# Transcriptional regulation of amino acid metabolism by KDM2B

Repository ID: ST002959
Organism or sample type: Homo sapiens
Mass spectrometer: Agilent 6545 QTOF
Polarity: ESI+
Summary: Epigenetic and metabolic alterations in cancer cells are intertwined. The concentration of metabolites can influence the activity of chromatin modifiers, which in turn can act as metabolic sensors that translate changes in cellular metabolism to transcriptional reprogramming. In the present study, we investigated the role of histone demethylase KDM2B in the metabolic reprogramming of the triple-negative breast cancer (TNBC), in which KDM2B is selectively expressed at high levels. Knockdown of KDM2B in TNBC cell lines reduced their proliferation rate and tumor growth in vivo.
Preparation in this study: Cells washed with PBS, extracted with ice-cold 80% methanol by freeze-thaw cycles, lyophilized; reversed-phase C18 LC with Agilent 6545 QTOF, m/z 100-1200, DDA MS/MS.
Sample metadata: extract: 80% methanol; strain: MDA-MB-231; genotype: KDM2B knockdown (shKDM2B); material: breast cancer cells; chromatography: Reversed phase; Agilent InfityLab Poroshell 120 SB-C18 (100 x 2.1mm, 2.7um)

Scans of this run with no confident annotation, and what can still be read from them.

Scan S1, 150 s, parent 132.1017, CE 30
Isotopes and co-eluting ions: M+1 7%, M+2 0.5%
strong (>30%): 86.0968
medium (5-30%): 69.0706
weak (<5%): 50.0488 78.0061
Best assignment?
Precursor loses CH2O2 to 86.0968. C6H14NO2+; most likely C6H13NO2 as [M+H]+. No structure assigned. Confidence 0.84.
Ranked candidates for C6H13NO2 [M+H]+: 0.30 Norleucine, CCCCC(N)C(=O)O; 0.14 Leucine, CC(C)CC(N)C(=O)O; 0.04 Isoleucine, CCC(C)C(N)C(=O)O; 0.52 something else

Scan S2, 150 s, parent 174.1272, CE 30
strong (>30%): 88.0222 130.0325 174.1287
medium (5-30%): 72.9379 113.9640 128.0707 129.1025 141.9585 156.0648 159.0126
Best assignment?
Tentative composition C12H16N+. This spectrum alone may not be enough to confirm it. Much of the strong signal is not assigned to this ion.

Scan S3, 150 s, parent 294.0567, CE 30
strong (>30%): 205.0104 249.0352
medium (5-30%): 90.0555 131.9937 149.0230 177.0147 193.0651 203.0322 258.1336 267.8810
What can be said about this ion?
By mass alone: 90.0555 C3H8NO2+.

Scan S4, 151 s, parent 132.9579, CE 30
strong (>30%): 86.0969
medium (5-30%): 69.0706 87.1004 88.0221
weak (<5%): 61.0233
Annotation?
Likely inorganic or metal-containing ion. A better scan would help confirm this. Confidence 0.78. The spectrum may be mixed.

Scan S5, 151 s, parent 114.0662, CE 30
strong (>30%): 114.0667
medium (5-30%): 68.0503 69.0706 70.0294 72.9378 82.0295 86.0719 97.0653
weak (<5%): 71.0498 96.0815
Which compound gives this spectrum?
Precursor loses CO to 86.0719. Main product ions: 86.0719 C3H8N3+, 70.0294 C3H4NO+. Tentative composition C4H8N3O+.

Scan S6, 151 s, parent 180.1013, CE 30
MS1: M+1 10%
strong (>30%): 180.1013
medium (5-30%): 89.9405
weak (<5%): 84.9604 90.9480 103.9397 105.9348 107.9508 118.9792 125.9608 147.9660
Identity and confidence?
No annotation.

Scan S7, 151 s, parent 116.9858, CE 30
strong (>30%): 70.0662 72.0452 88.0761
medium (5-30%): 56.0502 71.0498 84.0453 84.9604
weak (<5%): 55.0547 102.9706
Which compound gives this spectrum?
Precursor loses CH4O to 84.9604.

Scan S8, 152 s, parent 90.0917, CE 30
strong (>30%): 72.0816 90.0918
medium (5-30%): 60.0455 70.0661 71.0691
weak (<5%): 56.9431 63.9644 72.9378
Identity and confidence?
Precursor loses H2O to 72.0816. C4H12NO+; most likely C4H11NO as [M+H]+. No structure assigned. Confidence 0.80.
Ranked candidates for C4H11NO [M+H]+: 0.29 Dimethylethanolamine, CN(C)CCO; 0.04 2-(ethylamino)ethanol, CCNCCO; 0.67 something else

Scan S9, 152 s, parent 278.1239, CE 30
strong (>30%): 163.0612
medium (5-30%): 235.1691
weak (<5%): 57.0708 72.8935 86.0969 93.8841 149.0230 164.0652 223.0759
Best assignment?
[M+H]+ of C12H15N5O3, probably Queuine, Nc1nc2[nH]cc(CNC3C=CC(O)C3O)c2c(=O)[nH]1. Class: Pyrrolopyrimidines. Confidence 0.83.
Ranked candidates for C12H15N5O3 [M+H]+: 0.83 Queuine, Nc1nc2[nH]cc(CNC3C=CC(O)C3O)c2c(=O)[nH]1; 0.17 something else

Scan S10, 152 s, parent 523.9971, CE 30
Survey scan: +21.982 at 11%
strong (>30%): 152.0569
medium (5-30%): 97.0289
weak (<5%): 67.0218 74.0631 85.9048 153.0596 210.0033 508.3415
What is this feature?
Assigned ions: 152.0569 C5H6N5O+, 97.0289 C5H5O2+. [M+H]+ of C10H16N5O14P3; probably Guanosine triphosphate, Nc1nc2c(ncn2C2OC(COP(=O)(O)OP(=O)(O)OP(=O)(O)O)C(O)C2O)c(=O)[nH]1 or a near isomer. Confidence 0.70.
Ranked candidates for C10H16N5O14P3 [M+H]+: 0.34 Guanosine triphosphate, Nc1nc2c(ncn2C2OC(COP(=O)(O)OP(=O)(O)OP(=O)(O)O)C(O)C2O)c(=O)[nH]1; 0.07 8-hydroxy-ATP, Nc1ncnc2c1nc(O)n2C1OC(COP(=O)(O)OP(=O)(O)OP(=O)(O)O)C(O)C1O; 0.06 Nc1ncnc2c1N1OC1N2C1OC(COP(=O)(O)OP(=O)(O)OP(=O)(O)O)C(O)C1O; 0.04 N=c1nc(O)c2ncn(C3OC(COP(=O)(O)OP(=O)(O)O)C(OP(=O)(O)O)C3O)c2[nH]1; 0.49 something else

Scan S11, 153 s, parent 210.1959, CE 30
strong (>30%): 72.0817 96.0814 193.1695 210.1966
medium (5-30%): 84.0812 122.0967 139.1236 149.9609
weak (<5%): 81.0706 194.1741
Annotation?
Precursor loses NH3 to 193.1695. Fragment formulas: 96.0814 C6H10N+, 84.0812 C5H10N+, 72.0817 C4H10N+. C12H24N3+; most likely C12H23N3 as [M+H]+. No structure assigned. Confidence 0.86.

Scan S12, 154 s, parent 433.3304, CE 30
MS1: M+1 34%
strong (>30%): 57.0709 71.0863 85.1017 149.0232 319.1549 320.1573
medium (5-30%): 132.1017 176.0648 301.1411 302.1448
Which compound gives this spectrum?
C27H45O4+; most likely C27H44O4 as [M+H]+. No structure assigned. A better scan would help confirm this. Confidence 0.85.
Ranked candidates for C27H44O4 [M+H]+: 0.12 CC(C)CCCCCCCOC(=O)c1ccccc1C(=O)OCCCCCCC(C)C; 0.08 2-O-decyl 1-O-nonyl benzene-1,2-dicarboxylate, CCCCCCCCCCOC(=O)c1ccccc1C(=O)OCCCCCCCCC; 0.80 something else

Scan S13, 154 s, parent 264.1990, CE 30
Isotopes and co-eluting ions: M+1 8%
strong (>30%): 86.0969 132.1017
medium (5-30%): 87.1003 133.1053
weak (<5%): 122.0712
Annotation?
The ion is C12H27N2O4+. The selected precursor is its M+1 isotope peak. Confidence 0.98.

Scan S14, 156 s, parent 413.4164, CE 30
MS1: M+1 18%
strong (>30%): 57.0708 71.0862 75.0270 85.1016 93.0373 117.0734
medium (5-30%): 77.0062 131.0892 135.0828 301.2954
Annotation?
By mass alone: 85.1016 C6H13+, 71.0862 C5H11+.

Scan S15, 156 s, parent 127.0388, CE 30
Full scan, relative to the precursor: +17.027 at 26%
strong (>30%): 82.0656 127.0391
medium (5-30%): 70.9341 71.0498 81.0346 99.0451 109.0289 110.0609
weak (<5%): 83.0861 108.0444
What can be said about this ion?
Precursor loses H2O to 109.0289, CO to 99.0451, CH2O2 to 81.0346. The ion is C6H7O3+. A better scan would help confirm this.

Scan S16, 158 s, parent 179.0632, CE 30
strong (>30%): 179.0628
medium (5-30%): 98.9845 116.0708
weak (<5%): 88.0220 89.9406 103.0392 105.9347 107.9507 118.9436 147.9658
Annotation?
Likely inorganic or metal-containing ion. A better scan would help confirm this. Confidence 0.78.

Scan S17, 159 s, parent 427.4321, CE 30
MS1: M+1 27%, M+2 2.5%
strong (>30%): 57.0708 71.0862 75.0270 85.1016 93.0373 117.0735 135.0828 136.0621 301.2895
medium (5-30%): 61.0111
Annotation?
By mass alone: 136.0621 C5H6N5+, 85.1016 C6H13+, 71.0862 C5H11+. Often a marker: 136.0621 (protonated adenine); isomers are possible.

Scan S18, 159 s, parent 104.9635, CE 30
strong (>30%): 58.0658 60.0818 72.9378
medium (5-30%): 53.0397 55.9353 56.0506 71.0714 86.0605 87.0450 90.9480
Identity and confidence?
Reads as iron adduct ion (FeCH5O2+). Confidence 0.97.

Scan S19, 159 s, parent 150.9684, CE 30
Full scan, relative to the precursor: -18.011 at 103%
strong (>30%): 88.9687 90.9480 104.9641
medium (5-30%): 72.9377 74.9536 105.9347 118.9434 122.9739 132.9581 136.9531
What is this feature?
Likely inorganic or metal-containing ion. Confidence 0.80.

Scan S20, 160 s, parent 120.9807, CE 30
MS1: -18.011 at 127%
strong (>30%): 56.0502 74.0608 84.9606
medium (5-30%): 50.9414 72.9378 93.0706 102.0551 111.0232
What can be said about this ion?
Precursor loses 2 H2O to 84.9606.

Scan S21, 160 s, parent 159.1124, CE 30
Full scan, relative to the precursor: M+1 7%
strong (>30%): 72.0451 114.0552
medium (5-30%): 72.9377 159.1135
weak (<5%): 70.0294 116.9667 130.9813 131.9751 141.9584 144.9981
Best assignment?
Precursor loses C2H7N to 114.0552. Assigned ions: 114.0552 C5H8NO2+, 72.0451 C3H6NO+. [M+H]+ of C7H14N2O2; a weak lead is N,N-dimethylmorpholine-4-carboxamide, CN(C)C(=O)N1CCOCC1 or something close to it. Confidence 0.51.
Ranked candidates for C7H14N2O2 [M+H]+: 0.40 N,N-dimethylmorpholine-4-carboxamide, CN(C)C(=O)N1CCOCC1; 0.60 something else

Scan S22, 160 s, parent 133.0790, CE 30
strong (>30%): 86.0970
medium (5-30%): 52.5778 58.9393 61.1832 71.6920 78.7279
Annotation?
C5H13N2S+; most likely C5H12N2S as [M+H]+. No structure assigned. A better scan would help confirm this. Confidence 0.84.
Ranked candidates for C5H12N2S [M+H]+: 0.21 2-(dimethylamino)propanethioamide, CC(C(N)=S)N(C)C; 0.06 3-propan-2-yl-1,2,5-thiadiazolidine, CC(C)C1CNSN1; 0.06 2-(ethylamino)propanethioamide, CCNC(C)C(N)=S; 0.03 2-(propan-2-ylamino)ethanethioamide, CC(C)NCC(N)=S; 0.64 something else

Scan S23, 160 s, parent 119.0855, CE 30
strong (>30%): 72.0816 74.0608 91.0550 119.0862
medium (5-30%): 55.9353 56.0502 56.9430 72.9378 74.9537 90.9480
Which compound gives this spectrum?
Precursor loses C2H4 to 91.0550. Tentative composition C9H11+. Possibly formed in the source. Much of the strong signal is not assigned to this ion.

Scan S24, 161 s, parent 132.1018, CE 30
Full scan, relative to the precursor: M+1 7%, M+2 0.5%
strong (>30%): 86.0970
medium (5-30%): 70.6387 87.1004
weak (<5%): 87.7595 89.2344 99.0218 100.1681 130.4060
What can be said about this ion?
Precursor loses CH2O2 to 86.0970. C6H14NO2+; most likely C6H13NO2 as [M+H]+. No structure assigned. Confidence 0.71.
Ranked candidates for C6H13NO2 [M+H]+: 0.30 Isoleucine, CCC(C)C(N)C(=O)O; 0.06 Leucine, CC(C)CC(N)C(=O)O; 0.64 something else

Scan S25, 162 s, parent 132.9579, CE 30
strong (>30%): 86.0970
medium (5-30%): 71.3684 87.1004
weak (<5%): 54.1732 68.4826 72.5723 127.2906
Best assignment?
Likely inorganic or metal-containing ion. A better scan would help confirm this. Confidence 0.78. The spectrum may be mixed.

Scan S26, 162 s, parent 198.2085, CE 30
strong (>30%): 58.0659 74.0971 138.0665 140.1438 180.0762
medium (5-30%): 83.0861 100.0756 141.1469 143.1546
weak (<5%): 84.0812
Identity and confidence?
By mass alone: 143.1546 C8H19N2+, 140.1438 C9H18N+.

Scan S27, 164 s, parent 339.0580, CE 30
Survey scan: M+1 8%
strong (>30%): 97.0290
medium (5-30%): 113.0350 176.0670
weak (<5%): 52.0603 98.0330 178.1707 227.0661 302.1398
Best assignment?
Tentative composition C10H16N2O9P+. Confidence 0.55.
Ranked candidates for C10H15N2O9P [M+H]+: 0.13 Cc1cn(C2OC(COP(=O)(O)O)C(O)C2O)c(=O)nc1O; 0.06 Cc1cc(=O)[nH]c(=O)n1C1OC(COP(=O)(O)O)C(O)C1O; 0.81 something else

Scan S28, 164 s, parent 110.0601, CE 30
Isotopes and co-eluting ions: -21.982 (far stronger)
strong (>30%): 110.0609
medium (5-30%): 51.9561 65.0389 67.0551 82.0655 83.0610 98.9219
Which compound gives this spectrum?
Precursor loses CO to 82.0655, HNCO to 67.0551, CH3NO to 65.0389. Assigned ions: 82.0655 C5H8N+, 67.0551 C5H7+. Tentative composition C6H8NO+. Confidence 0.53.

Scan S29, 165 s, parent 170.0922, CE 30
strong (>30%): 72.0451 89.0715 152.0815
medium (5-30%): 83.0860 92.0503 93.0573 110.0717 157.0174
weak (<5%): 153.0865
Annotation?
Precursor loses H2O to 152.0815, C2H4O2 to 110.0717. By mass alone: 110.0717 C5H8N3+, 89.0715 C3H9N2O+, 72.0451 C3H6NO+. Often a marker: 110.0717 (histidine immonium); isomers are possible. Ranked ion formulas (unconfirmed): C7H12N3O2+ 0.85. Top candidate: [M+H]+ of C7H11N3O2.

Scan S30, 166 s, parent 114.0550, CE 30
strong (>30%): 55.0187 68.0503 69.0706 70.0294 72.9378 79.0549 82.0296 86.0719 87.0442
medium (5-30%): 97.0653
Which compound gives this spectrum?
Precursor loses HCN to 87.0442, CH4O to 82.0296, CH2O2 to 68.0503. Assigned ions: 87.0442 C4H7O2+, 82.0296 C4H4NO+, 70.0294 C3H4NO+, 68.0503 C4H6N+, 55.0187 C3H3O+. C5H8NO2+; most likely C5H7NO2 as [M+H]+. No structure assigned.

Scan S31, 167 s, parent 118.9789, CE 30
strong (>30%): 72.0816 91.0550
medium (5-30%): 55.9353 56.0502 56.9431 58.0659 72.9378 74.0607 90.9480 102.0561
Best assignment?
Likely inorganic or metal-containing ion. A better scan would help confirm this. Confidence 0.78. The spectrum may be mixed.

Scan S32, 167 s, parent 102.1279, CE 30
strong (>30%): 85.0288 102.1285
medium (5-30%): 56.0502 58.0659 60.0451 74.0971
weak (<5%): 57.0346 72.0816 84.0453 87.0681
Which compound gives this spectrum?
Precursor loses C2H4 to 74.0971. C6H16N+; most likely C6H15N as [M+H]+. No structure assigned.

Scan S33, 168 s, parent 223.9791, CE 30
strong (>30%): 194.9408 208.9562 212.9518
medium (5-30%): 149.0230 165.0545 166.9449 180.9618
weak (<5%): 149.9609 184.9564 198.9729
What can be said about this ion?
Likely inorganic or metal-containing ion. Confidence 0.80.

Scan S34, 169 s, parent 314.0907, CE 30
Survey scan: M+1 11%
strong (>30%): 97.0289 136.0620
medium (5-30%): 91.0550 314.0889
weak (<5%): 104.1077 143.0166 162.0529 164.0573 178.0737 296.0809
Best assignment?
C11H16N5O4S+; most likely C11H15N5O4S as [M+H]+. No structure assigned. Class: 5'-deoxyribonucleosides. Confidence 0.98.
Ranked candidates for C11H15N5O4S [M+H]+: 0.30 5'-Deoxy-5'-(methylsulfinyl)adenosine, C[S+]([O-])CC1OC(n2cnc3c(N)ncnc32)C(O)C1O; 0.70 something else
